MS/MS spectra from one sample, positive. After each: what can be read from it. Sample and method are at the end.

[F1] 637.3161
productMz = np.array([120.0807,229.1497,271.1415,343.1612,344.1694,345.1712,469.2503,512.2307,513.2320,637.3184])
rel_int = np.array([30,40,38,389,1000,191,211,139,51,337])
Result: Candidate ion formulas, none certain: C28H49N2O14+ (score 0.09, explains 85%). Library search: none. tR 296 s.

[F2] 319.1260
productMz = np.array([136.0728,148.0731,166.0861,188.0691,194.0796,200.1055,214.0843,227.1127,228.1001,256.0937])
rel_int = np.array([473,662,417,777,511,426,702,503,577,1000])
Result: Formula: undetermined. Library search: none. tR 300 s.

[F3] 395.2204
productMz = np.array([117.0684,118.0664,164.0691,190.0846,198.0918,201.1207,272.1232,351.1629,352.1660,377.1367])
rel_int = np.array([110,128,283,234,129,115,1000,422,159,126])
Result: Fragments with one fitting formula: 118.0664 C8H8N+. Formula: undetermined. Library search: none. tR 272 s.

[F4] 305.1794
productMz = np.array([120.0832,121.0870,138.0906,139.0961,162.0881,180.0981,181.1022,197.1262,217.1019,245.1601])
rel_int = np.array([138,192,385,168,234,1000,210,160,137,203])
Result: Neutral losses: C2H4O2 to 245.1601. Fragments with one fitting formula: 121.0870 C5H13O3+. Formula: undetermined. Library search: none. tR 277 s.

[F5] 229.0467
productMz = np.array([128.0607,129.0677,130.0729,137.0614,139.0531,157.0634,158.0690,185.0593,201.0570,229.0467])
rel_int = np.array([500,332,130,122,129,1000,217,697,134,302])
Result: Formula: undetermined. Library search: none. tR 306 s.

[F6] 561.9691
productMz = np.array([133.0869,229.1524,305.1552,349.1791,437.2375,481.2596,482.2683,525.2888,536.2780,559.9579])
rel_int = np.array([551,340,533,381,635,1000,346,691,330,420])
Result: Fragments with one fitting formula: 133.0869 C6H13O3+. Possible markers: 133.0869 (polyethylene glycol unit). Formula: undetermined. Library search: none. tR 318 s.

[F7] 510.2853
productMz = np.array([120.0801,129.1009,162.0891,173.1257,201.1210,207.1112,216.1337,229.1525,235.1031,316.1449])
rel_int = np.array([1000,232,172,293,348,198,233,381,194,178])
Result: Formula: undetermined. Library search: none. tR 286 s.

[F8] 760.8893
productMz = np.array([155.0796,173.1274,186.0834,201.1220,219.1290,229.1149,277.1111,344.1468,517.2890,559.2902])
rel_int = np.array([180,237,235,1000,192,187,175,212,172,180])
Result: Formula: undetermined. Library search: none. tR 287 s.

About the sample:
Species: Homo sapiens
Instrument: maXis
Study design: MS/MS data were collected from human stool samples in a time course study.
Method: maXis instrument, MS/MS
Material: stool
Title: Human Stool Study from Human Stool
Tags: Human, Time Course, Stool
MassIVE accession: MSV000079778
